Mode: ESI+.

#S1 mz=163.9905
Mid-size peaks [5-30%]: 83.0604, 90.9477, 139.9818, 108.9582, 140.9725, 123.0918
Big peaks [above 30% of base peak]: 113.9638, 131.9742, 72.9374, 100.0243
Likely inorganic or metal-containing ion. Estimated probability 0.80. tR 10.3 min.

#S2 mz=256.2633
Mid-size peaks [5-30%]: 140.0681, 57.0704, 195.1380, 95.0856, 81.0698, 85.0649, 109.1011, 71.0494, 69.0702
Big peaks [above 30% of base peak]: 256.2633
Ion formula C16H34NO+; adduct and structure open. This scan alone may not settle the call. Estimated probability 0.97. tR 10.3 min.

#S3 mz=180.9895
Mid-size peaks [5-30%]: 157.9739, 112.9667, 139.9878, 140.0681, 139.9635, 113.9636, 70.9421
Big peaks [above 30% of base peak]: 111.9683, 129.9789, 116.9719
Likely inorganic or metal-containing ion. Estimated probability 0.80. tR 10.3 min.

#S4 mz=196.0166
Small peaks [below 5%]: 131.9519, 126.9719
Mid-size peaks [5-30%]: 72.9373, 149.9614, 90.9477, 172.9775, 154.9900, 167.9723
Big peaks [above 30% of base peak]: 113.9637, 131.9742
Likely inorganic or metal-containing ion. Estimated probability 0.80. tR 10.4 min.

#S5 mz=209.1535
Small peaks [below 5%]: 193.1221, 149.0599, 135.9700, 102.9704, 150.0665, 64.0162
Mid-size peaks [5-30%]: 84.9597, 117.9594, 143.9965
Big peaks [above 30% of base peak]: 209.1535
Tentative composition C13H21O2+. This spectrum alone may not be enough to confirm it. tR 10.4 min.

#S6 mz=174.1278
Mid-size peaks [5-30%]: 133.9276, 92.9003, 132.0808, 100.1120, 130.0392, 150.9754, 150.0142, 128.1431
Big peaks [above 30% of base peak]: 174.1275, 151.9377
Precursor loses C3H6 to 132.0808. Tentative composition C12H16N+. tR 10.4 min.

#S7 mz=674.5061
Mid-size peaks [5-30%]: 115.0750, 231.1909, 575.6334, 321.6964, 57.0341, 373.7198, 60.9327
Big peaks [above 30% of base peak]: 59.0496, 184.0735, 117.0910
Unknown. tR 10.5 min.

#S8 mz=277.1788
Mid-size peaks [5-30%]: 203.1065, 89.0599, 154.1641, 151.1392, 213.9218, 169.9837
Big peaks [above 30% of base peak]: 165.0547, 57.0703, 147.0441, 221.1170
Precursor loses C4H8 to 221.1170. Tentatively 3,5-Di-tert-butyl-4-hydroxycinnamic acid, (E)-, CC(C)(C)c1cc(C=CC(=O)O)cc(C(C)(C)C)c1O or a related isomer (C17H24O3, [M+H]+). Class: Cinnamic acids and derivatives. Estimated probability 0.52. tR 10.5 min.
Possible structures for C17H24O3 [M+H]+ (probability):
- 3,5-Di-tert-butyl-4-hydroxycinnamic acid, (E)-, CC(C)(C)c1cc(C=CC(=O)O)cc(C(C)(C)C)c1O 0.41
- 6,8-ditert-butyl-2-hydroxy-2,3-dihydrochromen-4-one, CC(C)(C)c1cc2c(c(C(C)(C)C)c1)OC(O)CC2=O 0.04
- other 0.55

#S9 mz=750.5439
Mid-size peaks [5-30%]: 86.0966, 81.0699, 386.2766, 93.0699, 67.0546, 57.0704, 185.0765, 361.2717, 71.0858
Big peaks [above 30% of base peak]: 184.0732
Tentative composition C43H77NO7P+. Estimated probability 0.53. tR 10.5 min.

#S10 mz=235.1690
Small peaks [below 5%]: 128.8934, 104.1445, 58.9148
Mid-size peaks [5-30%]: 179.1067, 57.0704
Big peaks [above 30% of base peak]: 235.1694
Precursor loses C4H8 to 179.1067. C15H23O2+; most likely C15H22O2 as [M+H]+. No structure assigned. Estimated probability 0.85. tR 10.6 min.
Possible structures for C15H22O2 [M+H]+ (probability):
- 3,5-Ditert-butyl-4-hydroxybenzaldehyde, CC(C)(C)c1cc(C=O)cc(C(C)(C)C)c1O 0.43
- 3,5-Di-tert-butylsalicylaldehyde, CC(C)(C)c1cc(C=O)c(O)c(C(C)(C)C)c1 0.08
- 1-(4-butoxyphenyl)pentan-1-one, CCCCOc1ccc(C(=O)CCCC)cc1 0.06
- other 0.43

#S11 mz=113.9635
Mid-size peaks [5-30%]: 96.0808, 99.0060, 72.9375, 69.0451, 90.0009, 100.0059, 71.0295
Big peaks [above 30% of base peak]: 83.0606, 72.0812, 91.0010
No confident match or formula. tR 10.6 min.

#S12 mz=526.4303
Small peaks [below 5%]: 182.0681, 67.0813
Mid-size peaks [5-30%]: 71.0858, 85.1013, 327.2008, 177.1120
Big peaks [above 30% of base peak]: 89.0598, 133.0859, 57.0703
Tentatively CCCCCCCCCCCCCOCCOCCOCCOCCOCCOCCOCCO or a related isomer (C27H56O8, [M+NH4]+). Class: Organooxygen compounds. Estimated probability 0.53. tR 10.7 min.
Possible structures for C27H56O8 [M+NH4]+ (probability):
- CCCCCCCCCCCCCOCCOCCOCCOCCOCCOCCOCCO 0.41
- CC(C)CCCCCCCCCCOCCOCCOCCOCCOCCOCCOCCO 0.04
- other 0.55

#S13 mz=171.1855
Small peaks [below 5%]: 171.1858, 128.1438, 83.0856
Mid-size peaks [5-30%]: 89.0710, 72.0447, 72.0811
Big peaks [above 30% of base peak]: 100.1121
C10H23N2+; most likely C10H22N2 as [M+H]+. No structure assigned. Estimated probability 0.89. tR 10.7 min.

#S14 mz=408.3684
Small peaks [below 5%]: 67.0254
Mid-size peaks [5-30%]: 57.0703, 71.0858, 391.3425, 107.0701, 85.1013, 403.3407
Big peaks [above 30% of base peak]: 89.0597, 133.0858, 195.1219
Precursor loses NH3 to 391.3425. Tentatively 2-[2-[2-(2-tetradecoxyethoxy)ethoxy]ethoxy]ethanol, CCCCCCCCCCCCCCOCCOCCOCCOCCO or a related isomer (C22H46O5, [M+NH4]+). Class: Organooxygen compounds. Estimated probability 0.52. tR 10.8 min.
Possible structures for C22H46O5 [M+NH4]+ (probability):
- 2-[2-[2-(2-tetradecoxyethoxy)ethoxy]ethoxy]ethanol, CCCCCCCCCCCCCCOCCOCCOCCOCCO 0.40
- other 0.60

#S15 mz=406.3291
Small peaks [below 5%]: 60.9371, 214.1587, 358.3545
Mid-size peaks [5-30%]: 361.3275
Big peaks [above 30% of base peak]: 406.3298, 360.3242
Precursor loses CH2O2 to 360.3242. Tentative composition C23H45NNaO3+. Estimated probability 0.51. tR 10.8 min.
Possible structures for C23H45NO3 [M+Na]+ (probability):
- 11-(dodecanoylamino)undecanoic acid, CCCCCCCCCCCC(=O)NCCCCCCCCCCC(=O)O 0.10
- other 0.90

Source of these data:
MS platform: Q Exactive
Sample: run type: blank; method: Kinetex 1.7 um C18
Study: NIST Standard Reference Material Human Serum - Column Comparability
Keywords: GNPS, NIST, Serum, Chromatography
